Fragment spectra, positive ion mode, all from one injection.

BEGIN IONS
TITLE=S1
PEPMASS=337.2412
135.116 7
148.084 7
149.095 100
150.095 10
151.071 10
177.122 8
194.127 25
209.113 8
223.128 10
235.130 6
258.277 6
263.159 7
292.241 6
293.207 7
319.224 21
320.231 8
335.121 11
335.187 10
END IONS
Ion formula probably C20H33O4+. A better scan would help confirm this. Eluted at 6.2 min.
Assigned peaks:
- 135.116 C10H15+
- 149.095 C10H13O+
- 319.224 C20H31O3+

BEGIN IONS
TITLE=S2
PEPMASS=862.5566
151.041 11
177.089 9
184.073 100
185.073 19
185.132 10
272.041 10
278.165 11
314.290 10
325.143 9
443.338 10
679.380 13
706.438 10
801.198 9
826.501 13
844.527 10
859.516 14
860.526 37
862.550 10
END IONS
Tentatively the lipid PC 40:8;O2 (C48H80NO10P, [M+H]+). Eluted at 7.7 min.
Assigned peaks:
- 177.089 C11H13O2+
- 184.073 C5H15NO4P+
- 185.132 C14H17+
- 443.338 C25H47O6+
- 706.438 C39H65NO8P+
- 862.550 C48H81NO10P+ (precursor)

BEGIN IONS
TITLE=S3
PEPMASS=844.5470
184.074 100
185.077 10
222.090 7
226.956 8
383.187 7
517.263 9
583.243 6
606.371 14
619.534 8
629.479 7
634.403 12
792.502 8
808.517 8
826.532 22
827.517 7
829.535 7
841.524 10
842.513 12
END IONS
Ion formula probably C48H79NO9P+. Eluted at 8.4 min.
Assigned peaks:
- 606.371 C30H57NO9P+
- 792.502 C47H71NO7P+
- 826.532 C48H77NO8P+
- 827.517 C48H76O9P+

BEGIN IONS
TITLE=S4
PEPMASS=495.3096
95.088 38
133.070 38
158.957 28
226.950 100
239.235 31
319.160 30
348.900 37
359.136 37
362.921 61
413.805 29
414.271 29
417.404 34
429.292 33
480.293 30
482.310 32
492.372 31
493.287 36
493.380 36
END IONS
Ion formula probably C29H44NaO5+. Another ion of the same compound would help confirm this. Eluted at 10.1 min.

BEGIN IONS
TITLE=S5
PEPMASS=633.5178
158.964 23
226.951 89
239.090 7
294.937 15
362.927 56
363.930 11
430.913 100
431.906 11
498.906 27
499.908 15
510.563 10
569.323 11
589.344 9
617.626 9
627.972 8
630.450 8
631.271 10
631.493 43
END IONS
Reads as inorganic or metal-containing ion. Eluted at 12.2 min.

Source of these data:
Organism: Cyanobacteria
Mass spectrometer: maXis
Preparation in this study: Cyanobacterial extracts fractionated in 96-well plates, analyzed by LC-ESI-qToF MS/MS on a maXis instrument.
Method: LC-ESI-qToF MS/MS, maXis
Study: Cyanobacteria
Accession: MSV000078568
